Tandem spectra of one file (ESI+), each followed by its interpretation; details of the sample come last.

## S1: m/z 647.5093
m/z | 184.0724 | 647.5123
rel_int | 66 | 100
ann | C5H15NO4P+ | C35H72N2O6P+ precursor
-> C35H72N2O6P+; most likely C35H71N2O6P as [M+H]+. No structure assigned. It comes off at 260 s.

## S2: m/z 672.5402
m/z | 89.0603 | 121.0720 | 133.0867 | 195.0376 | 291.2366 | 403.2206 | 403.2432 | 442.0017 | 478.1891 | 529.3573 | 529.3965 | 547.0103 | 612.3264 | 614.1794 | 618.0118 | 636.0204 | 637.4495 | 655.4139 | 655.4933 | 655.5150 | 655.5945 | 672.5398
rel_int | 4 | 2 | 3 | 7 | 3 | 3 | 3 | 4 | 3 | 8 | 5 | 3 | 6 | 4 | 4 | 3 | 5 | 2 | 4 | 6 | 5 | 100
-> Best ion formula, uncertain: C38H74NO8+. It comes off at 265 s.

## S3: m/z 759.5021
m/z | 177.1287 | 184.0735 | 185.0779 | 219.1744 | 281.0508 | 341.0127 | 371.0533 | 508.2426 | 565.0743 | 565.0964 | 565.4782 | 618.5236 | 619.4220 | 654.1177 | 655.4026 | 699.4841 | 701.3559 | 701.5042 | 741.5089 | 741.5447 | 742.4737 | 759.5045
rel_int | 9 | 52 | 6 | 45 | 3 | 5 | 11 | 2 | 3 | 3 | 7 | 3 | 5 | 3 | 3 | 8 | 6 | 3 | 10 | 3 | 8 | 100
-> Precursor loses C2H4O2 to 699.4841. Ranked ion formulas (unconfirmed): C45H67N4O6+ (73% of fragment height). It comes off at 269 s.

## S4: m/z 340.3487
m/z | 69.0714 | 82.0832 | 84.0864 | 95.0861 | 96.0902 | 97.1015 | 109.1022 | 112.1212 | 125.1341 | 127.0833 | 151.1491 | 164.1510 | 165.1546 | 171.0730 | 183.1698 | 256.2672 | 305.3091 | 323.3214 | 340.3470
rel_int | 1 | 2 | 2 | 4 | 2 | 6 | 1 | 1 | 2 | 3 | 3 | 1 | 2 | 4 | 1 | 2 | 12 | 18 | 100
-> Small ions: 97.1015 C7H13+, 95.0861 C7H11+. It comes off at 269 s.

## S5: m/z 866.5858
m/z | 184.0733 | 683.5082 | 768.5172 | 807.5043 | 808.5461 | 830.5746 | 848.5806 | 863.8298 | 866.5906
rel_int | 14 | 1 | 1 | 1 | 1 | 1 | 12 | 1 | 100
ann | C5H15NO4P+ | - | C42H75NO9P+ | - | C45H79NO9P+ | C48H81NO8P+ | C48H83NO9P+ | - | C48H85NO10P+ precursor
-> Likely the lipid PC 40:6;O2 (C48H84NO10P, [M+H]+). It comes off at 274 s.

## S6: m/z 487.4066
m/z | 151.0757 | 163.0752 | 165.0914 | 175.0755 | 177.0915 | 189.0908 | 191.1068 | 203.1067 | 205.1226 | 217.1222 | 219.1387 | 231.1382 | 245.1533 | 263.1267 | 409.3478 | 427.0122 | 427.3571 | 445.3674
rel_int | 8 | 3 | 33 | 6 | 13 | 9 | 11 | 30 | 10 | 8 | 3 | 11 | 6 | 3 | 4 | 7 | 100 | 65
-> Ranked ion formulas (unconfirmed): C27H55N2O5+ (91% of fragment height). It comes off at 289 s.

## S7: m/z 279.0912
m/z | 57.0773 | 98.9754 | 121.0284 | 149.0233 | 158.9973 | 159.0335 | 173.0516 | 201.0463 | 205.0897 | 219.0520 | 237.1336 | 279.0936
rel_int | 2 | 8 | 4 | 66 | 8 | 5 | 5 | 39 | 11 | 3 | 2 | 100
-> The ion is C18H16OP+. It comes off at 302 s.

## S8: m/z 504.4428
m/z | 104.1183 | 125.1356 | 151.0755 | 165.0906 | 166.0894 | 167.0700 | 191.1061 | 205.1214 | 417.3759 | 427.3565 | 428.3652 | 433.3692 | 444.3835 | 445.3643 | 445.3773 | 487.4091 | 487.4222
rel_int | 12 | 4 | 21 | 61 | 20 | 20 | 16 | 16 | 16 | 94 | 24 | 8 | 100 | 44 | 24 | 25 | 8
ann | - | - | C9H11O2+ | C10H13O2+ | - | C9H11O3+ | C12H15O2+ | C13H17O2+ | C28H49O2+ | C29H47O2+ | C29H48O2+• | C28H49O3+ | C29H50NO2+ | - | - | - | -
-> Best ion formula, uncertain: C32H58NO3+. A better scan would help confirm this. It comes off at 339 s.

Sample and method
Species named by the depositors: Homo sapiens/Rattus norvegicus
Study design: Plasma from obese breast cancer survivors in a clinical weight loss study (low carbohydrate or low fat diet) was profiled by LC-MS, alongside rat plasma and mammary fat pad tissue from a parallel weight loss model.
Method: QTOF positive mode
Title: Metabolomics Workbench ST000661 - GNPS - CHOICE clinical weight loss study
